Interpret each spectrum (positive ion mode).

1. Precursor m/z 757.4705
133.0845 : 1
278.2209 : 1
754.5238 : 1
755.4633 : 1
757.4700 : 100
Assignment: Best ion formula, uncertain: C38H70NaO13+. Another ion of the same compound would help confirm this. RT = 6.8 min

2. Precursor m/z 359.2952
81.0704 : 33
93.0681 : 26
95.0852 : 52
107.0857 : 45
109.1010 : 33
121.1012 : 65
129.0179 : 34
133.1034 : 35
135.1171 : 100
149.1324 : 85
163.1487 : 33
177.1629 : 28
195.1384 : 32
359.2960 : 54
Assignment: Tentatively Lithocholic acid, CC(CCC(=O)O)C1CCC2C3CCC4CC(O)CCC4(C)C3CCC12C (C24H40O3, [M+H-H2O]+). Class: Steroids and steroid derivatives. RT = 6.8 min.
Ranked candidates for C24H40O3 [M+H-H2O]+: Lithocholic acid, CC(CCC(=O)O)C1CCC2C3CCC4CC(O)CCC4(C)C3CCC12C 59%; CC(CCC(=O)O)C1CCC2C3CCC4CCCC(O)C4(C)C3CCC12C 4%; 7alpha-Hydroxy-5beta-cholan-24-oic Acid, CC(CCC(=O)O)C1CCC2C3C(O)CC4CCCCC4(C)C3CCC12C 3%; other 34%

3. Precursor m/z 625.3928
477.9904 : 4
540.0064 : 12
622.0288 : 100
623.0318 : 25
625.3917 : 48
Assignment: Best ion formula, uncertain: C32H58NaO10+. Another ion of the same compound would help confirm this. Some main peaks are unassigned, so the spectrum may be mixed. RT = 6.9 min

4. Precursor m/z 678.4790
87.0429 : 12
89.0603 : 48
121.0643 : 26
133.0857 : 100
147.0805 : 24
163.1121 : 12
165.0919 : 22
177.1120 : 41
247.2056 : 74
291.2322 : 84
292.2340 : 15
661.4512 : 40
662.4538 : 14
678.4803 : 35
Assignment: Mass differences fit NH3 to 661.4512. Fragments: 661.4512 C35H65O11+, 291.2322 C19H31O2+, 247.2056 C17H27O+, 177.1120 C8H17O4+, 121.0643 C8H9O+, 89.0603 C4H9O2+. [M+NH4]+ of C35H64O11; a weak lead is CCCCCCCCCc1ccc(OCCOCCOCCOCCOCCOCCOCCOCCOCCOCCO)cc1 or something close to it. RT = 7.0 min.
Ranked candidates for C35H64O11 [M+NH4]+: CCCCCCCCCc1ccc(OCCOCCOCCOCCOCCOCCOCCOCCOCCOCCO)cc1 27%; CCCCCCC(C)(C)c1ccc(OCCOCCOCCOCCOCCOCCOCCOCCOCCOCCO)cc1 16%; CC(C)CC(C)CC(C)c1ccc(OCCOCCOCCOCCOCCOCCOCCOCCOCCOCCO)cc1 4%; other 53%

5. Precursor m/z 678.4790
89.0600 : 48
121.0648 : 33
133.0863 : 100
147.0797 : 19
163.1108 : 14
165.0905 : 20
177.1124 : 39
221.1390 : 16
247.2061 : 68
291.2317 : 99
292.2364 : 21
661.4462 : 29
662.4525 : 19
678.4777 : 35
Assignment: [M+NH4]+ of C35H64O11; a weak lead is CCCCCCCCCc1ccc(OCCOCCOCCOCCOCCOCCOCCOCCOCCOCCO)cc1 or something close to it. RT = 7.0 min.
Ranked candidates for C35H64O11 [M+NH4]+: CCCCCCCCCc1ccc(OCCOCCOCCOCCOCCOCCOCCOCCOCCOCCO)cc1 27%; CCCCCCC(C)(C)c1ccc(OCCOCCOCCOCCOCCOCCOCCOCCOCCOCCO)cc1 16%; CC(C)CC(C)CC(C)c1ccc(OCCOCCOCCOCCOCCOCCOCCOCCOCCOCCO)cc1 4%; other 53%

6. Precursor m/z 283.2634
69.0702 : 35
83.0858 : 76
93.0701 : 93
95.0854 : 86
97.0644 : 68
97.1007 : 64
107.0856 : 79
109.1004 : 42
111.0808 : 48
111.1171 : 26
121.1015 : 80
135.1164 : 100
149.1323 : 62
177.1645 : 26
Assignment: C18H35O2+; most likely C18H34O2 as [M+H]+. No structure assigned. Class: Fatty Acyls. RT = 7.0 min

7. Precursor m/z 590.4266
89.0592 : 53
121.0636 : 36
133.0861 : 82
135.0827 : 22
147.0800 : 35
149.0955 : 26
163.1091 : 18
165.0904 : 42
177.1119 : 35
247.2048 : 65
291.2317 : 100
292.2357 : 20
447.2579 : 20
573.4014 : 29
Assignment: [M+NH4]+ of C31H56O9; a weak lead is CCCCCCCCCc1ccc(OCCOCCOCCOCCOCCOCCOCCOCCO)cc1 or something close to it. Class: Phenol ethers. RT = 7.1 min.
Ranked candidates for C31H56O9 [M+NH4]+: CCCCCCCCCc1ccc(OCCOCCOCCOCCOCCOCCOCCOCCO)cc1 30%; CCCCCCC(C)(C)c1ccc(OCCOCCOCCOCCOCCOCCOCCOCCO)cc1 20%; other 50%

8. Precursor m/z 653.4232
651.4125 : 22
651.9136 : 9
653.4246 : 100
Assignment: Best ion formula, uncertain: C34H62NaO10+. Another ion of the same compound would help confirm this. RT = 7.3 min

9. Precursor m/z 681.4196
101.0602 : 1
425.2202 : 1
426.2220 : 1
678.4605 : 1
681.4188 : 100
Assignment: Best ion formula, uncertain: C37H61O11+. This scan alone may not settle the call. RT = 7.4 min

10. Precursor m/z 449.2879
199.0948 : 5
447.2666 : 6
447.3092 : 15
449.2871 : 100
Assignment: Ion formula C24H42NaO6+; adduct and structure open. Another ion of the same compound would help confirm this. RT = 7.5 min

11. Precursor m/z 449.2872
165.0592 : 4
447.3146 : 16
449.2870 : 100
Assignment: Best ion formula, uncertain: C24H42NaO6+. Another ion of the same compound would help confirm this. RT = 7.6 min

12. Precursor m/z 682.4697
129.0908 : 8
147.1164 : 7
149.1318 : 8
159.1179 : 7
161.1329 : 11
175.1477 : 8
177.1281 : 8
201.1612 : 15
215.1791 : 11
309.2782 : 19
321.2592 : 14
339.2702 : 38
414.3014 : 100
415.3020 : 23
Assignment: By mass alone: 161.1329 C12H17+, 147.1164 C11H15+, 129.0908 C7H13O2+. RT = 8.3 min

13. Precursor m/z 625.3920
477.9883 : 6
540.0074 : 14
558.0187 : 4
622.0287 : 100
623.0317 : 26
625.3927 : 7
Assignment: Best ion formula, uncertain: C32H58NaO10+. Another ion of the same compound would help confirm this. Some main peaks are unassigned, so the spectrum may be mixed. RT = 8.4 min

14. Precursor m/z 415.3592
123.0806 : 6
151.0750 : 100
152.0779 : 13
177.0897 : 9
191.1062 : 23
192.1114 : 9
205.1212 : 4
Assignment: Peaks explained: 191.1062 C12H15O2+, 151.0750 C9H11O2+, 123.0806 C8H11O+. C28H47O2+; most likely C28H46O2 as [M+H]+. No structure assigned. Class: Prenol lipids. RT = 8.5 min.
Ranked candidates for C28H46O2 [M+H]+: CC(C)=CCCC(C)CCCC(C)CCCC1(C)CCc2cc(O)c(C)c(C)c2O1 28%; CC(C)=CCCC(C)CCCC(C)CCCC1(C)CCc2c(C)c(O)cc(C)c2O1 13%; other 59%

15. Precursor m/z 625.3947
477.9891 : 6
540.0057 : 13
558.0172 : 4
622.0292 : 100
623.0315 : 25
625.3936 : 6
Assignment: Best ion formula, uncertain: C34H57O10+. This spectrum alone may not be enough to confirm it. Some main peaks are unassigned, so the spectrum may be mixed. RT = 8.6 min

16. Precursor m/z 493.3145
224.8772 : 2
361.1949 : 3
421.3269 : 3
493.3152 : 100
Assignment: Best ion formula, uncertain: C26H46NaO7+. Another ion of the same compound would help confirm this. RT = 9.0 min

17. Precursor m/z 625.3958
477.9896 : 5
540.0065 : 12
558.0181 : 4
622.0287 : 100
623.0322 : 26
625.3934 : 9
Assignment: Best ion formula, uncertain: C32H58NaO10+. Another ion of the same compound would help confirm this. Some main peaks are unassigned, so the spectrum may be mixed. RT = 9.1 min

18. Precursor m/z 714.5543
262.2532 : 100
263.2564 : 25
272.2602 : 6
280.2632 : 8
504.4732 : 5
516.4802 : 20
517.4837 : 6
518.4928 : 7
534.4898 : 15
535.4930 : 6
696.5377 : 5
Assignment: Mass differences fit C6H12O6 to 534.4898. Fragments: 534.4898 C34H64NO3+, 280.2632 C18H34NO+, 262.2532 C18H32N+. Tentatively the lipid HexCer 34:2;O3 (C40H75NO9, [M+H]+). RT = 9.2 min

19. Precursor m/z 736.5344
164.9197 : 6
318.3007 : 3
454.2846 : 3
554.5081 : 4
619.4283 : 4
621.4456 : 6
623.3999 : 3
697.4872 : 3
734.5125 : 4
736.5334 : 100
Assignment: Ion formula C40H75NNaO9+; adduct and structure open. Another ion of the same compound would help confirm this. RT = 9.3 min

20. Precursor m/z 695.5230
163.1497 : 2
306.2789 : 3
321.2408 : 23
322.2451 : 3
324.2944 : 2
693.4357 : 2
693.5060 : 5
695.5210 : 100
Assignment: Best ion formula, uncertain: C42H72NaO6+. This scan alone may not settle the call. RT = 9.3 min

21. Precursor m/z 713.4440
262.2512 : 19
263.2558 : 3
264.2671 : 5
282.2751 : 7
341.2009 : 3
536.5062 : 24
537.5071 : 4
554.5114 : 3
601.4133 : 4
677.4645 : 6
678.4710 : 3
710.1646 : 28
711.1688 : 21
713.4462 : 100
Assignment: Best ion formula, uncertain: C36H66NaO12+. Another ion of the same compound would help confirm this. RT = 9.3 min

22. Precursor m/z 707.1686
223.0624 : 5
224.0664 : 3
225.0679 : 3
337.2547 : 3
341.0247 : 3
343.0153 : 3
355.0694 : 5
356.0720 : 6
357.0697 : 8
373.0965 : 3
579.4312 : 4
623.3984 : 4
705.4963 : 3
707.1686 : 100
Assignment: Likely siloxane background ion. This scan alone may not settle the call. RT = 9.3 min

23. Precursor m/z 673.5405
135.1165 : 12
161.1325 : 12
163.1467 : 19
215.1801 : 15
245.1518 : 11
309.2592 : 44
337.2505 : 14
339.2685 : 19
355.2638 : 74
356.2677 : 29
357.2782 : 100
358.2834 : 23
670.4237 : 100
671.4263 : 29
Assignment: Best ion formula, uncertain: C42H73O6+. RT = 9.3 min

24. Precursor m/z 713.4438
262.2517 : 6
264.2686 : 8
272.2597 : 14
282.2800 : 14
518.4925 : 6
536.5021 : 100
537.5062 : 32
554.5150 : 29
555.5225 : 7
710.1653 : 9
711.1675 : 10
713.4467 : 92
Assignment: Best ion formula, uncertain: C36H66NaO12+. Another ion of the same compound would help confirm this. Some main peaks are unassigned, so the spectrum may be mixed. RT = 9.3 min

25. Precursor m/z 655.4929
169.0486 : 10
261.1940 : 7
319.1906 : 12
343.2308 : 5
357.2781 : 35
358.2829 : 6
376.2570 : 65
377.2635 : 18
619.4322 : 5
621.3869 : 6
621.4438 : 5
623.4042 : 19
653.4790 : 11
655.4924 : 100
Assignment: Best ion formula, uncertain: C39H68NaO6+. Another ion of the same compound would help confirm this. RT = 9.4 min

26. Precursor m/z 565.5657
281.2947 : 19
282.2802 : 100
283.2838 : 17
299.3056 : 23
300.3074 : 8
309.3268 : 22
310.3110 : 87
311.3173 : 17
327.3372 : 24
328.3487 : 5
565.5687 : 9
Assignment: Likely N-[2-(hexadecanoylamino)ethyl]octadecanamide, CCCCCCCCCCCCCCCCCC(=O)NCCNC(=O)CCCCCCCCCCCCCCC or a close isomer (C36H72N2O2, [M+H]+). Class: Fatty Acyls. RT = 9.4 min.
Ranked candidates for C36H72N2O2 [M+H]+: N-[2-(hexadecanoylamino)ethyl]octadecanamide, CCCCCCCCCCCCCCCCCC(=O)NCCNC(=O)CCCCCCCCCCCCCCC 73%; other 27%

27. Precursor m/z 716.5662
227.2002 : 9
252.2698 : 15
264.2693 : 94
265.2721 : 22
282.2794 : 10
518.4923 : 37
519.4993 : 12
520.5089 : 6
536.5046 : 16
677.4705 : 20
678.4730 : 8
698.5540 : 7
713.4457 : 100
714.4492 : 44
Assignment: Best ion formula, uncertain: C40H78NO9+. Some main peaks are unassigned, so the spectrum may be mixed. RT = 9.5 min

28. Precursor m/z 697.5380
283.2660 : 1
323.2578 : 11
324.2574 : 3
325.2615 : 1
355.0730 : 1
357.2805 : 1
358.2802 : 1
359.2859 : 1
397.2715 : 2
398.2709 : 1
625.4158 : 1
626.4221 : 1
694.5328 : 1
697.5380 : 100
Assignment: C42H74NaO6+; most likely C42H74O6 as [M+Na]+. No structure assigned. This scan alone may not settle the call. RT = 9.6 min.
Ranked candidates for C42H74O6 [M+Na]+: CCCCCCC(O)CCCCCCCCCCC(=O)OC1CCC2(C)C(CCC3C2CC(O)C2(C)C(C(C)CCC(=O)O)CCC32)C1 (in silico) 10%; CCCCCCC(O)CCCCCCCCCCC(=O)OC1CCC2(C)C(C1)CC(O)C1C2CCC2(C)C(C(C)CCC(=O)O)CCC12 (in silico) 3%; other 87%

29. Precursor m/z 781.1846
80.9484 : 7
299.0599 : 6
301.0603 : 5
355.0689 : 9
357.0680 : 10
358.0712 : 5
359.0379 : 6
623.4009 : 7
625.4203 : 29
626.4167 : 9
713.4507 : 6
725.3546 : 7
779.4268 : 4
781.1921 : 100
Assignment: Likely siloxane background ion. This scan alone may not settle the call. RT = 9.8 min

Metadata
Organism: Homo sapiens
Mass spectrometer: maXis
Preparation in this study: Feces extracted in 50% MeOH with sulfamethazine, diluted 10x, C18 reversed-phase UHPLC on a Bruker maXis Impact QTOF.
Run details: extract: 50% methanol; material: feces; clinical group: HIV infection with opioid and methamphetamine addiction; treatment: with buffer; method: C18 RP-UHPLC, Bruker maXis Impact
Dataset: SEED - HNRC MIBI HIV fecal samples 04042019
